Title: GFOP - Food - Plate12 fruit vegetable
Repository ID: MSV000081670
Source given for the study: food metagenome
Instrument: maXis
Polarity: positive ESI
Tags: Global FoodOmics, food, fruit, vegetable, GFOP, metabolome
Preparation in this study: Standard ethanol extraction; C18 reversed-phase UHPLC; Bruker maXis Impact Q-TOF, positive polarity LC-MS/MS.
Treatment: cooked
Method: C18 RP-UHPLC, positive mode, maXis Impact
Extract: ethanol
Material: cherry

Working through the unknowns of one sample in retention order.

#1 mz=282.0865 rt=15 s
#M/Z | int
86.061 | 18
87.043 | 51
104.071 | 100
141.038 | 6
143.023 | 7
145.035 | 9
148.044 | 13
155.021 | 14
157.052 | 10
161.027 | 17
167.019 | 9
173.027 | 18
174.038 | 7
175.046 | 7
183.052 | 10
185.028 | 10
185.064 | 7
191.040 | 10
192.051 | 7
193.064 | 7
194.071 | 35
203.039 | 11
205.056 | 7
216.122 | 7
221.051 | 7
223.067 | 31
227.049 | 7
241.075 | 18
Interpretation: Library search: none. No formula scored well. Small ions: 104.071 C4H10NO2+, 86.061 C4H8NO+.

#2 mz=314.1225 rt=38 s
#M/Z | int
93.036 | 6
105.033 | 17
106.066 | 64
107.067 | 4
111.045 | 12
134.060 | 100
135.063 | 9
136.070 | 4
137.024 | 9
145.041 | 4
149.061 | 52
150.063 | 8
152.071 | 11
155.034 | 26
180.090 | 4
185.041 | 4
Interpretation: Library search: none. No formula scored well. Losses from the precursor: C6H12O6 to 134.060. Small ions: 155.034 C7H7O4+, 152.071 C8H10NO2+, 111.045 C6H7O2+, 106.066 C7H8N+.

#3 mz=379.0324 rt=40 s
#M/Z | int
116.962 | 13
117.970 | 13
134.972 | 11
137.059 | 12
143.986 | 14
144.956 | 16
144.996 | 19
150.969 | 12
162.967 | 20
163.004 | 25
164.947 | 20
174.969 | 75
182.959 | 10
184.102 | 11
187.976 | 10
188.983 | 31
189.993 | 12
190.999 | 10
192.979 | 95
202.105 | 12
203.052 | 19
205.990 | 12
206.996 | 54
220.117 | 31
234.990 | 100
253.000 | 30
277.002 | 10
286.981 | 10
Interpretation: Likely inorganic or metal-containing ion.

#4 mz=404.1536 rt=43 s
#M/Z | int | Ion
86.096 | 3 | C5H12N+
100.075 | 2 | C5H10NO+
194.082 | 2 | 
219.019 | 3 | 
242.101 | 7 | C11H16NO5+
245.103 | 4 | C14H15NO3+•
287.110 | 12 | C11H20NaO7+
288.112 | 2 | 
333.125 | 3 | 
404.153 | 100 | C15H27NNaO10+ precursor
Interpretation: C15H27NNaO10+; most likely C15H27NO10 as [M+Na]+. No structure assigned. This scan alone may not settle the call.
Structure candidates for C15H27NO10 [M+Na]+, most likely first: CC(C)(COC1OC(CO)C(O)C(O)C1O)C(O)C(=O)NCCC(=O)O, p=0.15; none of these, p=0.85

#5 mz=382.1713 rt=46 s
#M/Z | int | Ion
90.057 | 14 | 
98.024 | 4 | C4H4NO2+
116.033 | 4 | C4H6NO3+
124.073 | 7 | 
142.086 | 7 | C7H12NO2+
146.060 | 4 | 
184.096 | 31 | C9H14NO3+
202.107 | 35 | C9H16NO4+
203.051 | 39 | 
205.068 | 15 | 
220.118 | 100 | C9H18NO5+
221.120 | 12 | 
252.073 | 9 | 
Interpretation: [M+H]+ of C15H27NO10; a weak lead is CC(C)(COC1OC(CO)C(O)C(O)C1O)C(O)C(=O)NCCC(=O)O or something close to it.
Structure candidates for C15H27NO10 [M+H]+, most likely first: CC(C)(COC1OC(CO)C(O)C(O)C1O)C(O)C(=O)NCCC(=O)O, p=0.24; none of these, p=0.76

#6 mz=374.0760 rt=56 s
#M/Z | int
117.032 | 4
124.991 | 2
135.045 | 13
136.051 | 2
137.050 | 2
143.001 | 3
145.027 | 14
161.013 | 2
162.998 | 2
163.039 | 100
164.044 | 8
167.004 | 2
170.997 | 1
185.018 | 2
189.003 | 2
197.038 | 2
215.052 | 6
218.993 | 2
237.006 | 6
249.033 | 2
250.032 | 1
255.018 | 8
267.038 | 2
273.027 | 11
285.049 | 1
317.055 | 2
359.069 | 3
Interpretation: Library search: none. No formula scored well.

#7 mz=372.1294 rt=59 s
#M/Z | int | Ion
89.039 | 3 | 
117.034 | 8 | C8H5O+
135.043 | 19 | 
143.001 | 5 | 
145.027 | 16 | 
152.987 | 2 | 
161.011 | 3 | 
163.039 | 100 | C9H7O3+
164.042 | 7 | 
170.997 | 2 | 
189.007 | 2 | 
218.987 | 2 | 
231.017 | 2 | 
237.009 | 4 | 
249.026 | 4 | 
255.019 | 7 | 
267.020 | 2 | 
273.028 | 12 | 
333.030 | 2 | 
Interpretation: [M+NH4]+ of C16H18O9; probably Chlorogenic Acid, O=C(C=Cc1ccc(O)c(O)c1)OC1CC(O)(C(=O)O)CC(O)C1O or a near isomer. This ion alone may not settle the call.

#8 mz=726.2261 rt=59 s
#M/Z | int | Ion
135.044 | 1 | 
145.027 | 1 | 
163.039 | 100 | C9H7O3+
164.042 | 10 | 
165.045 | 1 | 
185.020 | 1 | 
215.052 | 2 | 
355.102 | 12 | C16H19O9+
356.104 | 3 | 
359.074 | 1 | 
377.084 | 20 | 
Interpretation: [2M+NH4]+ of C16H18O9; a weak lead is Chlorogenic Acid, O=C(C=Cc1ccc(O)c(O)c1)OC1CC(O)(C(=O)O)CC(O)C1O or something close to it. This ion alone may not settle the call.

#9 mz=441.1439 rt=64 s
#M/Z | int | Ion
92.048 | 10 | 
94.066 | 6 | 
97.029 | 6 | C5H5O2+
108.045 | 17 | C6H6NO+
121.050 | 4 | 
122.060 | 8 | C7H8NO+
124.087 | 56 | C6H10N3+
127.037 | 11 | C4H5N3O2+•
134.060 | 8 | C8H8NO+
135.045 | 8 | C8H7O2+
145.049 | 7 | C6H9O4+
146.052 | 5 | 
156.012 | 17 | C6H6NO2S+
163.038 | 37 | C9H7O3+
186.034 | 17 | 
204.044 | 81 | 
205.050 | 9 | 
206.039 | 6 | C9H8N3OS+
237.006 | 8 | 
238.106 | 8 | 
252.085 | 5 | 
254.101 | 40 | C12H16NO5+
255.109 | 10 | C10H15N4O4+
273.025 | 7 | 
279.090 | 8 | 
318.064 | 19 | C12H16NO7S+
321.101 | 10 | 
441.144 | 100 | C18H25N4O7S+ precursor
Interpretation: Likely Cc1cc(C)nc(NS(=O)(=O)c2ccc(NC3OC(CO)C(O)C(O)C3O)cc2)n1 (C18H24N4O7S, [M+H]+). Class: Benzene and substituted derivatives.
Structure candidates for C18H24N4O7S [M+H]+, most likely first: Cc1cc(C)nc(NS(=O)(=O)c2ccc(NC3OC(CO)C(O)C(O)C3O)cc2)n1, p=0.74; none of these, p=0.26

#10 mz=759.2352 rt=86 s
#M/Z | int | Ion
127.036 | 12 | 
129.055 | 7 | C6H9O3+
140.068 | 5 | 
147.066 | 8 | C6H11O4+
151.041 | 4 | 
163.039 | 13 | C9H7O3+
169.050 | 6 | C8H9O4+
237.078 | 6 | 
255.087 | 9 | C12H15O6+
271.059 | 32 | C15H11O5+
272.062 | 10 | 
273.074 | 4 | 
287.055 | 100 | C15H11O6+
288.055 | 13 | 
289.071 | 24 | C15H13O6+
301.069 | 4 | C16H13O6+
313.078 | 7 | C10H17O11+
417.125 | 5 | 
449.104 | 6 | 
757.217 | 11 | 
Interpretation: Ion formula probably C33H43O20+.
Structure candidates for C33H42O20 [M+H]+, most likely first: CC1OC(OCC(O)C(O)C(O)C(O)C(O)Oc2c(-c3ccc(O)cc3)oc3cc(OC4OC(C)C(O)C(O)C4O)cc(O)c3c2=O)C(O)C(O)C1O, p=0.18; CC1OC(OCC2OC(Oc3cc(O)c4c(c3)OC(O)(c3ccc(O)c(O)c3)CC4=O)C(OC3OC(C)C(O)C(O)C3O)C(O)C2O)C(O)C(O)C1O (in silico), p=0.07; CC1OC(OCC2OC(OC3=C(c4ccc(O)c(O)c4)Oc4cc(O)cc(O)c4C3O)C(OC3OC(C)C(O)C(O)C3O)C(O)C2O)C(O)C(O)C1O, p=0.06; none of these, p=0.69

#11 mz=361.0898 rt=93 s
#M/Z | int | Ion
86.097 | 5 | 
119.050 | 15 | 
147.044 | 100 | C9H7O2+
148.050 | 10 | 
163.074 | 5 | C10H11O2+
169.024 | 11 | 
197.046 | 8 | 
215.053 | 16 | C7H12NaO6+
343.085 | 5 | 
361.091 | 21 | C16H18NaO8+ precursor
Interpretation: Ion formula probably C16H18NaO8+. This spectrum alone may not be enough to confirm it.
Structure candidates for C16H18O8 [M+Na]+, most likely first: O=C(C=Cc1ccc(O)cc1)OC1CC(O)(C(=O)O)CC(O)C1O, p=0.13; 4-P-Coumaroylquinic acid, O=C(C=Cc1ccc(O)cc1)OC1C(O)CC(O)(C(=O)O)CC1O, p=0.07; O=C(C=Cc1ccc(O)cc1)OC(=O)C1(O)CC(O)C(O)C(O)C1, p=0.03; none of these, p=0.77

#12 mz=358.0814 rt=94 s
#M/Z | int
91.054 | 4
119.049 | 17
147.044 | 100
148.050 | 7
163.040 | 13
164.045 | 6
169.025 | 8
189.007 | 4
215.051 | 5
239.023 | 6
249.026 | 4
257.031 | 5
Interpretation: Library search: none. No formula scored well.

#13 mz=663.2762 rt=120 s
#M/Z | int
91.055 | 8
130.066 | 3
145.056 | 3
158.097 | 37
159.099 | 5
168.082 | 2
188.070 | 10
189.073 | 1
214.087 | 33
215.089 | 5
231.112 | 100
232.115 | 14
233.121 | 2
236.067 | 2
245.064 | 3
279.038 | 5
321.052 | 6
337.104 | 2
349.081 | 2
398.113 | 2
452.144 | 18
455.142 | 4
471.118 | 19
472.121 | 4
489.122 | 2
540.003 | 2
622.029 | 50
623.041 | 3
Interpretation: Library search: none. No formula scored well. Small ions: 158.097 C11H12N+, 91.055 C7H7+.

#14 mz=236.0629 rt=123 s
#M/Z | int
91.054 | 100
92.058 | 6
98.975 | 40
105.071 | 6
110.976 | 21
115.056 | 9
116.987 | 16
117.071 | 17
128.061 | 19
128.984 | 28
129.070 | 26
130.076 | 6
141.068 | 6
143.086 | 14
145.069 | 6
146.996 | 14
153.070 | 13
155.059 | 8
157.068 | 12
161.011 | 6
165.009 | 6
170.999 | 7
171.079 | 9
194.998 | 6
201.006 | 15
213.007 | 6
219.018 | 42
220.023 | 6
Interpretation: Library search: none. No formula scored well.

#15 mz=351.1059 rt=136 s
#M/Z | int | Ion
89.038 | 1 | 
107.046 | 1 | 
117.033 | 6 | C8H5O+
135.044 | 20 | C8H7O2+
145.028 | 15 | C9H5O2+
163.039 | 100 | C9H7O3+
164.041 | 1 | 
351.105 | 1 | C17H19O8+ precursor
Interpretation: Ion formula probably C17H19O8+. This ion alone may not settle the call.

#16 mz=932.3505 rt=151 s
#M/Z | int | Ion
85.030 | 3 | 
127.038 | 4 | 
145.050 | 46 | C6H9O4+
146.053 | 3 | 
163.060 | 43 | C6H11O5+
164.066 | 3 | 
180.086 | 4 | C6H14NO5+
278.100 | 2 | 
287.057 | 8 | 
289.091 | 5 | C12H17O8+
296.115 | 8 | 
297.116 | 2 | 
313.130 | 3 | 
325.113 | 23 | C12H21O10+
326.112 | 4 | C17H16N3O4+
406.083 | 2 | 
424.117 | 3 | 
433.112 | 2 | 
475.194 | 19 | 
476.194 | 6 | 
477.143 | 16 | 
478.138 | 2 | 
479.114 | 3 | 
480.066 | 2 | 
480.149 | 100 | 
481.151 | 13 | 
496.112 | 3 | 
707.687 | 3 | 
Interpretation: [2M+NH4]+ of C20H27NO11; probably amygdalin, N#CC(OC1OC(COC2OC(CO)C(O)C(O)C2O)C(O)C(O)C1O)c1ccccc1 or a near isomer. This ion alone may not settle the call.

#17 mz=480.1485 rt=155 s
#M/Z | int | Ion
287.051 | 9 | C13H12NaO6+
337.115 | 5 | C16H19NO7+•
347.096 | 17 | 
348.099 | 4 | 
374.098 | 7 | 
480.149 | 100 | C20H27NNaO11+ precursor
Interpretation: [M+Na]+ of C20H27NO11; probably amygdalin, N#CC(OC1OC(COC2OC(CO)C(O)C(O)C2O)C(O)C(O)C1O)c1ccccc1 or a near isomer.
Structure candidates for C20H27NO11 [M+Na]+, most likely first: amygdalin, N#CC(OC1OC(COC2OC(CO)C(O)C(O)C2O)C(O)C(O)C1O)c1ccccc1, p=0.38; none of these, p=0.62

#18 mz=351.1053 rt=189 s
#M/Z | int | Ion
116.985 | 7 | 
119.030 | 5 | 
119.050 | 22 | C8H7O+
120.080 | 7 | 
143.004 | 8 | 
147.043 | 67 | C9H7O2+
148.047 | 6 | 
185.043 | 5 | C8H9O5+
189.052 | 19 | C9H10NaO3+
201.005 | 12 | 
219.021 | 21 | 
223.029 | 5 | 
237.027 | 26 | 
238.031 | 5 | 
241.039 | 11 | 
351.105 | 100 | C15H20NaO8+ precursor
Interpretation: Ion formula probably C15H20NaO8+.

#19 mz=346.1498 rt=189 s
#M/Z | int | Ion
85.028 | 5 | C4H5O2+
86.098 | 3 | 
107.050 | 39 | C7H7O+
109.030 | 3 | 
121.064 | 68 | C8H9O+
122.068 | 4 | 
145.050 | 4 | C6H9O4+
147.044 | 4 | C9H7O2+
149.059 | 100 | C9H9O2+
150.063 | 6 | 
167.070 | 26 | C9H11O3+
237.028 | 6 | 
Interpretation: [M+NH4]+ of C15H20O8; a weak lead is Dihydromelilotoside, O=C(O)CCc1ccccc1OC1OC(CO)C(O)C(O)C1O or something close to it.
Structure candidates for C15H20O8 [M+NH4]+, most likely first: Dihydromelilotoside, O=C(O)CCc1ccccc1OC1OC(CO)C(O)C(O)C1O, p=0.15; none of these, p=0.85
